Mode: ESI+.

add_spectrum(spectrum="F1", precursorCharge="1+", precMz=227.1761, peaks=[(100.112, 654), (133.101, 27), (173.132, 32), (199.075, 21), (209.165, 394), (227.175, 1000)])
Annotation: Precursor loses H2O to 209.165. Fragments with one fitting formula: 100.112 C6H14N+. No confident formula. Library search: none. RT 7.1 min.

add_spectrum(spectrum="F2", precursorCharge="1+", precMz=500.3781, peaks=[(57.033, 50, "C3H5O+"), (59.049, 610, "C3H7O+"), (99.080, 41, "C6H11O+"), (101.095, 37), (115.075, 60, "C6H11O2+"), (117.091, 1000, "C6H13O2+"), (135.101, 38), (175.133, 290, "C9H19O3+"), (233.179, 85)])
Annotation: [M+NH4]+ of C24H50O9, probably PPG (8), CC(O)COC(C)COC(C)COC(C)COC(C)COC(C)COC(C)COC(C)CO. Class: Organooxygen compounds. Estimated probability 0.72. RT 7.1 min.
Ranked candidates for C24H50O9 [M+NH4]+: PPG (8), CC(O)COC(C)COC(C)COC(C)COC(C)COC(C)COC(C)COC(C)CO: 0.72 | CC(O)COC(C)COC(C)COC(C)COCC(C)OCC(C)OCC(C)OCC(C)O: 0.06 | not listed: 0.22

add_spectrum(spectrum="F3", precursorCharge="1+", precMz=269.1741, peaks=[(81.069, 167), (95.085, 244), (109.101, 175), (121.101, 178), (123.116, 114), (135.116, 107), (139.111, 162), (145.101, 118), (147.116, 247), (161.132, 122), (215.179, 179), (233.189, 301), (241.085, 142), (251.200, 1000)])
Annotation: Ion formula C15H25O4+; adduct and structure open. RT 7.5 min.

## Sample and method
Source given for the study: environmental samples
Mass spectrometer: LTQ Orbitrap Elite
Study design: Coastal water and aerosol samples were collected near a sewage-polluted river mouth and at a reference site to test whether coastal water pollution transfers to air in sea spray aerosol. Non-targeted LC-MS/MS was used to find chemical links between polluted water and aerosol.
Material: sea spray aerosol on filter
Project: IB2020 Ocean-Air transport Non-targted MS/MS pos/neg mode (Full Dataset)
